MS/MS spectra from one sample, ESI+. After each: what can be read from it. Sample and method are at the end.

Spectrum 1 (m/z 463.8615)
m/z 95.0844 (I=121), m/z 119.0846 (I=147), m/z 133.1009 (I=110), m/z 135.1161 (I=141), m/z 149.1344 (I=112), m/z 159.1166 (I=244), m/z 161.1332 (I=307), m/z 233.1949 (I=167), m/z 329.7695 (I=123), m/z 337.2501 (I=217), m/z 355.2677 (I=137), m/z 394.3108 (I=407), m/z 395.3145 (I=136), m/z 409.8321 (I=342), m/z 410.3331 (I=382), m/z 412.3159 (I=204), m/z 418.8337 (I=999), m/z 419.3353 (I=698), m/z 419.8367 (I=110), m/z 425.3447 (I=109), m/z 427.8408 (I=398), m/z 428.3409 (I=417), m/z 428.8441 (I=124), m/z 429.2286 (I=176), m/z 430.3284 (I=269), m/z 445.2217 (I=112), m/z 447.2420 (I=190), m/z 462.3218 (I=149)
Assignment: Mass differences fit 2 H2O to 427.8408, 3 H2O to 409.8321. Low-mass fragments fit 149.1344 C11H17+. RT 330 s.

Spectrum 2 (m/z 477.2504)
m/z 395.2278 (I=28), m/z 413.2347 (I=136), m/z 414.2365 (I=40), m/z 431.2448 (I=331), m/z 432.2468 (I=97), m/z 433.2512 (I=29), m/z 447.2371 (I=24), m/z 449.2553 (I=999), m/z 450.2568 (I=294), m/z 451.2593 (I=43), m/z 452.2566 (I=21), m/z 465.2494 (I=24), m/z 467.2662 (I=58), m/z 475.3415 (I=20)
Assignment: Mass differences fit CO to 449.2553, CH2O2 to 431.2448, CH2O2 + H2O to 413.2347. Formula candidates: C32H33N2O2+, score 0.15. RT 340 s.

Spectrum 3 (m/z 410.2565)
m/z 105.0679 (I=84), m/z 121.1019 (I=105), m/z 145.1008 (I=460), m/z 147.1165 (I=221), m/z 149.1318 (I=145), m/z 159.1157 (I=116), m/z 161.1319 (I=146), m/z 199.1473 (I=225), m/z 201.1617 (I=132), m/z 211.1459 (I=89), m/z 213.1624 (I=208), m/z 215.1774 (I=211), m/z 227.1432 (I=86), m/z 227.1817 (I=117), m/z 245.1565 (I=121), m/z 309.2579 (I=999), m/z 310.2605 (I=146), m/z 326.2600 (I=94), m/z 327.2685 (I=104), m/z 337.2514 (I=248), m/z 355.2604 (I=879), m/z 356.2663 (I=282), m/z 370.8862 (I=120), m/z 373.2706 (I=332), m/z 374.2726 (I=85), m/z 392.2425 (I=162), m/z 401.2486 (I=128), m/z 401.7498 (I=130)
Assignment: Ion formula probably C22H36NO6+. This spectrum alone may not be enough to confirm it. Much of the strong signal is not assigned to this ion. RT 361 s.

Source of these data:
Sample origin: Mus musculus
Acquired on: maXis
Preparation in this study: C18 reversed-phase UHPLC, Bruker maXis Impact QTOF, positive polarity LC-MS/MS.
Run details: method: C18 reversed-phase UHPLC, positive mode, maXis Impact
Title: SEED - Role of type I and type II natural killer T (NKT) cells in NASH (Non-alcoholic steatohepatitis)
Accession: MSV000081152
